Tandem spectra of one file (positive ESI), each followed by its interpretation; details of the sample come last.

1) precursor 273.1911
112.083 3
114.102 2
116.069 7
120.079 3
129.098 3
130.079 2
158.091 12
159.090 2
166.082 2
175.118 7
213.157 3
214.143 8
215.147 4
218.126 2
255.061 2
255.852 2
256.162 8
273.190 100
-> The ion is C12H25N4O3+. A better scan would help confirm this. RT 1.8 min.

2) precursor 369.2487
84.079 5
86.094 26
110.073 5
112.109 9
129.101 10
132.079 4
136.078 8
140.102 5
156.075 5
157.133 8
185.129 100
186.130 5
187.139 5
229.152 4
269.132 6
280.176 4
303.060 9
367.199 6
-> Best ion formula, uncertain: C18H33N4O4+. A better scan would help confirm this. RT 1.9 min.
Peak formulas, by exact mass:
- 129.101 = C6H13N2O+
- 132.079 = C9H10N+
- 157.133 = C8H17N2O+
- 185.129 = C9H17N2O2+ (C9H16N2O2 lost)

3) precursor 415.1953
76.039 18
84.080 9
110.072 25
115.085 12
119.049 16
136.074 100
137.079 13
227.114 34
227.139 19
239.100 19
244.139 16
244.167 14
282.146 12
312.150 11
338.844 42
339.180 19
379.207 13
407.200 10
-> Best ion formula, uncertain: C21H27N4O5+. A better scan would help confirm this. RT 2.0 min.
Peak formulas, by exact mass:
- 76.039 = C2H6NO2+
- 84.080 = C5H10N+
- 119.049 = C8H7O+
- 227.139 = C11H19N2O3+ (C10H8N2O2 lost)
- 239.100 = C11H15N2O4+ (C10H12N2O lost)
- 339.180 = C19H23N4O2+ (C2H4O3 lost)

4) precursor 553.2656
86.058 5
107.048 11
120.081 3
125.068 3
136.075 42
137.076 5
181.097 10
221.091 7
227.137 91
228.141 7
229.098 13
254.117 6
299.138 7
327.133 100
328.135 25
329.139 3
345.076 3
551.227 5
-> Likely formula C29H36N4O7 ([M+H]+, ion C29H37N4O7+). RT 1.8 min.
Peak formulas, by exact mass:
- 107.048 = C7H7O+
- 136.075 = C8H10NO+
- 181.097 = C9H13N2O2+
- 221.091 = C11H13N2O3+
- 227.137 = C11H19N2O3+
- 229.098 = C13H13N2O2+
- 254.117 = C16H16NO2+
- 299.138 = C17H19N2O3+
- 327.133 = C18H19N2O4+

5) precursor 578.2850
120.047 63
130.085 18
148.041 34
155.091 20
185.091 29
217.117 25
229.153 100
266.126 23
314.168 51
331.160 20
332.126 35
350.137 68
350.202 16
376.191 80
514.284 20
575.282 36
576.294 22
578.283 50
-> Likely formula C24H43N5O9S ([M+H]+, ion C24H44N5O9S+). RT 1.9 min.
Chance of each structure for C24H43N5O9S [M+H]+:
- CC(C)CC(NC(=O)C1CCCN1C(=O)C(CCS(C)=O)NC(=O)C(NC(=O)C(N)C(C)O)C(C)O)C(=O)O (in silico) 0.07
- CCC(C)C(NC(=O)C1CCCN1C(=O)C(CCS(C)=O)NC(=O)C(NC(=O)C(N)C(C)O)C(C)O)C(=O)O (in silico) 0.03
- other 0.90
Peak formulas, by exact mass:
- 120.047 = C4H10NOS+
- 155.091 = C6H11N4O+
- 185.091 = C8H13N2O3+
- 217.117 = C9H17N2O4+
- 229.153 = C11H21N2O3+
- 331.160 = C13H23N4O6+
- 332.126 = C13H22N3O5S+
- 350.137 = C13H24N3O6S+
- 514.284 = C23H40N5O8+ (CH4OS lost)
- 578.283 = precursor

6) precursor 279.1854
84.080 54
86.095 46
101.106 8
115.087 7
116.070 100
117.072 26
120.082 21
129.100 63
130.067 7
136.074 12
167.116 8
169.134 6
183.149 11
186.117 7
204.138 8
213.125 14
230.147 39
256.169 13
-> Best ion formula, uncertain: C19H23N2+. A better scan would help confirm this. Some main peaks are unassigned, so the spectrum may be mixed. RT 2.0 min.

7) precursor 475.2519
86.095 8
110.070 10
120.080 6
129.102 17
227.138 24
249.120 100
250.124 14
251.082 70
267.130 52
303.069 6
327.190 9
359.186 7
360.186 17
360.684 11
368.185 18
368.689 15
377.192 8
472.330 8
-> The ion is C22H36N4NaO6+. A better scan would help confirm this. RT 1.8 min.
Peak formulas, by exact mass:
- 129.102 = C6H13N2O+
- 227.138 = C11H19N2O3+
- 303.069 = C11H12N4NaO5+ (C11H24O lost)
- 360.186 = C17H27N3NaO4+ (C5H9NO2 lost)
- 368.185 = C20H27NNaO4+ (C2H9N3O2 lost)

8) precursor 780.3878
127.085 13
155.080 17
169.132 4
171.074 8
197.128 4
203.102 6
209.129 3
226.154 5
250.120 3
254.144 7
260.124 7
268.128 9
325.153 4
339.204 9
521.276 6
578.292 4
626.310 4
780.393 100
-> Likely formula C34H53N9O12 ([M+H]+, ion C34H54N9O12+). Class: Polypeptides. RT 1.7 min.
Peak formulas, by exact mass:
- 155.080 = C7H11N2O2+
- 169.132 = C9H17N2O+
- 197.128 = C10H17N2O2+
- 203.102 = C8H15N2O4+
- 209.129 = C11H17N2O2+
- 226.154 = C11H20N3O2+
- 780.393 = precursor

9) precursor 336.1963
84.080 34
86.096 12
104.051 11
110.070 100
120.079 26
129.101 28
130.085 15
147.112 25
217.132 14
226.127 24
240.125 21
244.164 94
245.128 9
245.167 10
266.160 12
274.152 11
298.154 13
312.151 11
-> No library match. No confident formula. Fragments with one fitting formula: 147.112 C6H15N2O2+, 86.096 C5H12N+, 84.080 C5H10N+. Commonly read as 84.080 (lysine or pipecolate immonium), though other structures fit. RT 2.1 min.

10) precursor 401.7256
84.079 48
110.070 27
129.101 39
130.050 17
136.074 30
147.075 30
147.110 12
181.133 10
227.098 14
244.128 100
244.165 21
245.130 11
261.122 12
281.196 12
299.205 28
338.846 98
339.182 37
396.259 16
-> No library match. No confident formula. Fragments with one fitting formula: 130.050 C5H8NO3+, 84.079 C5H10N+. Commonly read as 84.079 (lysine or pipecolate immonium), though other structures fit. RT 2.1 min.

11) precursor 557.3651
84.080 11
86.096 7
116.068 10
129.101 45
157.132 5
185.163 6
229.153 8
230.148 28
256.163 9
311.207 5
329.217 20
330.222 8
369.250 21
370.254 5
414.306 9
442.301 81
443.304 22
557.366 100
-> Tentatively CCC(C)C(NC(=O)C(NC(=O)C(CCCCN)NC(=O)C(N)C(C)O)C(C)C)C(=O)N1CCCC1C(=O)O or a related isomer (C26H48N6O7, [M+H]+). RT 2.1 min.
Chance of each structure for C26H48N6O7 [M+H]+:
- CCC(C)C(NC(=O)C(NC(=O)C(CCCCN)NC(=O)C(N)C(C)O)C(C)C)C(=O)N1CCCC1C(=O)O 0.16
- other 0.84
Peak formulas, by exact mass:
- 84.080 = C5H10N+
- 86.096 = C5H12N+
- 129.101 = C6H13N2O+
- 329.217 = C15H29N4O4+
- 414.306 = C20H40N5O4+ (C6H9NO3 lost)
- 442.301 = C21H40N5O5+ (C5H9NO2 lost)
- 557.366 = precursor

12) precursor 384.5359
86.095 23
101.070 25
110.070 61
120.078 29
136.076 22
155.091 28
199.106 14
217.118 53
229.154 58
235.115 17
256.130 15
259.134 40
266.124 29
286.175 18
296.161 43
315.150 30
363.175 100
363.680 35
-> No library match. No confident formula. Fragments with one fitting formula: 101.070 C4H9N2O+, 86.095 C5H12N+. Commonly read as 86.095 (leucine or isoleucine immonium), though other structures fit. RT 1.7 min.

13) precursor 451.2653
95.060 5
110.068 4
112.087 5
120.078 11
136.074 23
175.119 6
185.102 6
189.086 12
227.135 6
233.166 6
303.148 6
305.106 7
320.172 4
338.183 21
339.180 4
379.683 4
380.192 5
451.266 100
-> Tentatively tyrosylleucylarginine, CC(C)CC(NC(=O)C(N)Cc1ccc(O)cc1)C(=O)NC(CCCN=C(N)N)C(=O)O or a related isomer (C21H34N6O5, [M+H]+). Class: Polypeptides. RT 1.9 min.
Peak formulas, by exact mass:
- 95.060 = C5H7N2+
- 112.087 = C5H10N3+
- 136.074 = C8H10NO+
- 175.119 = C6H15N4O2+
- 185.102 = C7H13N4O2+
- 189.086 = C7H13N2O4+
- 227.135 = C6H19N4O5+
- 320.172 = C15H22N5O3+ (C6H13NO2 lost)
- 339.180 = C19H23N4O2+ (C2H12N2O3 lost)
- 380.192 = C17H26N5O5+ (C4H9N lost)
- 451.266 = precursor

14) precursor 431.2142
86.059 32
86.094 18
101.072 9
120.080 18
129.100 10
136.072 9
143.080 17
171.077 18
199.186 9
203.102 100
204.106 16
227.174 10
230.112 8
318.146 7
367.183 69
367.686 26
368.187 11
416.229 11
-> Best ion formula, uncertain: C18H31N4O8+. The call may need more than this one scan. RT 1.7 min.
Peak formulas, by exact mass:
- 86.059 = C4H8NO+
- 143.080 = C6H11N2O2+
- 171.077 = C7H11N2O3+
- 203.102 = C8H15N2O4+
- 227.174 = C12H23N2O2+
- 230.112 = C9H16N3O4+
- 318.146 = C16H20N3O4+ (C2H11NO4 lost)

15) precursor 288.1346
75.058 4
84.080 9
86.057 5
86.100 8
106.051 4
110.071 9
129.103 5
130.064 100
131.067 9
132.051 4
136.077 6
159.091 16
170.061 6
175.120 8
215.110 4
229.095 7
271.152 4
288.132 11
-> Best ion formula, uncertain: C15H18N3O3+. RT 2.1 min.
Peak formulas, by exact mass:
- 84.080 = C5H10N+
- 110.071 = C5H8N3+ (C10H10O3 lost)
- 130.064 = C9H8N+ (C6H10N2O3 lost)
- 136.077 = C8H10NO+ (C7H8N2O2 lost)
- 159.091 = C10H11N2+ (C5H7NO3 lost)
- 229.095 = C13H13N2O2+ (C2H5NO lost)
- 288.132 = precursor

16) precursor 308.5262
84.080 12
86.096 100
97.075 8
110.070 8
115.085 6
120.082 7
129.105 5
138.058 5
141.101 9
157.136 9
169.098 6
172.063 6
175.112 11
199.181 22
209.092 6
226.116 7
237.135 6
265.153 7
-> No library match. No confident formula. Fragments with one fitting formula: 97.075 C5H9N2+, 86.096 C5H12N+, 84.080 C5H10N+. Commonly read as 86.096 (leucine or isoleucine immonium), though other structures fit. RT 1.7 min.

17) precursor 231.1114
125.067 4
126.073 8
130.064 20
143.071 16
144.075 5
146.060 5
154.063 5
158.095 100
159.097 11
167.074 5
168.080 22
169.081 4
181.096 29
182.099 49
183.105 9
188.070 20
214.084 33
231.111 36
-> Likely Tetrahydroharman-3-carboxylic acid, CC1NC(C(=O)O)Cc2c1[nH]c1ccccc21 (C13H14N2O2, [M+H]+). Class: Harmala alkaloids. RT 2.1 min.
Chance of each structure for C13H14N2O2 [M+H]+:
- Tetrahydroharman-3-carboxylic acid, CC1NC(C(=O)O)Cc2c1[nH]c1ccccc21 0.71
- other 0.29
Peak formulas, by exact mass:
- 130.064 = C9H8N+ indolylmethyl (quinolinium)
- 143.071 = C10H9N+•
- 146.060 = C9H8NO+ (C4H7NO lost)
- 158.095 = C11H12N+ (C2H3NO2 lost)
- 168.080 = C12H10N+ (CH5NO2 lost)
- 181.096 = C9H13N2O2+ (C4H2 lost)
- 188.070 = C11H10NO2+ (C2H5N lost)
- 214.084 = C13H12NO2+ (NH3 lost)
- 231.111 = precursor

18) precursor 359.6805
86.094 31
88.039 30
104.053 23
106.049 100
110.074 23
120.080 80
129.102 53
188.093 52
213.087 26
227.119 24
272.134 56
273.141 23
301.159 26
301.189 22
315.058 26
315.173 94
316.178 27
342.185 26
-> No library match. No confident formula. Fragments with one fitting formula: 106.049 C3H8NO3+, 88.039 C3H6NO2+. RT 2.0 min.

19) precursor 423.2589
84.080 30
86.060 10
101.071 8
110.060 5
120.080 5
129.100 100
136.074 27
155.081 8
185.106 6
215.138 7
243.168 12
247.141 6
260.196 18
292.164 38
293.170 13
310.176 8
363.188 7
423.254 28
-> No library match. No confident formula. Fragments with one fitting formula: 101.071 C4H9N2O+, 86.060 C4H8NO+, 84.080 C5H10N+. Commonly read as 84.080 (lysine or pipecolate immonium), though other structures fit. RT 1.7 min.

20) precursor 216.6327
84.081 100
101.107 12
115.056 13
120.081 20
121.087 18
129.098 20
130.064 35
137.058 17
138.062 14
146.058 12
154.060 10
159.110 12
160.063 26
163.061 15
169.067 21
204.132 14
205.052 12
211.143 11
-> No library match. No confident formula. RT 1.9 min.

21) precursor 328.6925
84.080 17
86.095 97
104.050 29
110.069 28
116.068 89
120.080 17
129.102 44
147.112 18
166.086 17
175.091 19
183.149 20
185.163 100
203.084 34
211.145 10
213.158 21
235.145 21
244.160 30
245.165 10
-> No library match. No confident formula. Fragments with one fitting formula: 104.050 C7H6N+, 84.080 C5H10N+. Commonly read as 84.080 (lysine or pipecolate immonium), though other structures fit. RT 2.0 min.

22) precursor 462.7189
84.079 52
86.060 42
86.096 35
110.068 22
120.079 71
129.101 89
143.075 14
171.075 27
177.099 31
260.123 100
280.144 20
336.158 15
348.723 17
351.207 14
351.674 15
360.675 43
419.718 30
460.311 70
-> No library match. No confident formula. Fragments with one fitting formula: 86.096 C5H12N+, 86.060 C4H8NO+. Commonly read as 86.096 (leucine or isoleucine immonium), though other structures fit. RT 1.8 min.

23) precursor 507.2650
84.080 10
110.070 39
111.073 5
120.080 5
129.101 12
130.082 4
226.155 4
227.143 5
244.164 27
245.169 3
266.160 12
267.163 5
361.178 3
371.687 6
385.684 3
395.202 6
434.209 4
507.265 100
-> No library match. No confident formula. Fragments with one fitting formula: 84.080 C5H10N+. Commonly read as 84.080 (lysine or pipecolate immonium), though other structures fit. RT 1.9 min.

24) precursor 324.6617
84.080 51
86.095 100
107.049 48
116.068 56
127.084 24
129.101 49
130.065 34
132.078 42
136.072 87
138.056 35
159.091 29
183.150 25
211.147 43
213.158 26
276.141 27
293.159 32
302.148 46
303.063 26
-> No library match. No confident formula. Fragments with one fitting formula: 86.095 C5H12N+, 84.080 C5H10N+. Commonly read as 86.095 (leucine or isoleucine immonium), 84.080 (lysine or pipecolate immonium), though other structures fit. RT 1.9 min.

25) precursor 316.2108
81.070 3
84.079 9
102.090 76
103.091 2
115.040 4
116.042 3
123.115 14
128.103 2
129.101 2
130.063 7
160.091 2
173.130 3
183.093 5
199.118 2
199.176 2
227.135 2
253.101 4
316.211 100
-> The ion is C16H30NO5+. A better scan would help confirm this. RT 1.8 min.

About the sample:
Source given for the study: Homo sapiens
Mass spectrometer: maXis
Preparation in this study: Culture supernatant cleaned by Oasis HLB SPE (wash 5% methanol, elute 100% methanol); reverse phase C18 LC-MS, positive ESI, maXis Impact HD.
Setting: anaerobic
Extract: SPE, 100% methanol elution
Material: culture supernatant
Medium: brain heart infusion broth
Method: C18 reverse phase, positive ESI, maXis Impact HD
Strain: Megasphaera sp. DNF00912
Project: HMP cultures full set
